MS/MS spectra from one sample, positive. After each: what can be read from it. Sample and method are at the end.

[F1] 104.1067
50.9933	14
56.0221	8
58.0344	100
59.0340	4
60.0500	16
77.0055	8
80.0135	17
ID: Ion formula probably C5H14NO+. This scan alone may not settle the call. Much of the strong signal is not assigned to this ion. Elutes at 18 s.

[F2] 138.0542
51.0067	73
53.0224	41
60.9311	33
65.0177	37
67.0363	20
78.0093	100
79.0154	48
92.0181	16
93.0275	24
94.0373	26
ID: The ion is C7H8NO2+. Much of the strong signal is not assigned to this ion. Elutes at 19 s.

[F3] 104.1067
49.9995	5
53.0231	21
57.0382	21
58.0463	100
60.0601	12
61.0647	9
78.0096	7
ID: Ion formula probably C5H14NO+. Much of the strong signal is not assigned to this ion. Elutes at 19 s.

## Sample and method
Source given for the study: Marine sponges, algae and tunicates
Study design: The study prioritised one sponge extract containing a new alkaloid family.
Preparation in this study: Ethanol extracts partitioned with n-BuOH, analysed by UPLC-QTOF-MS/MS (Agilent 6545); pure compounds run as authentic standards.
Material: marine sponge n-BuOH extract
Extract: n-BuOH partition of EtOH extract
Method: UPLC-QTOF MS/MS, Agilent 6545
Study: Marine Specimens Lab
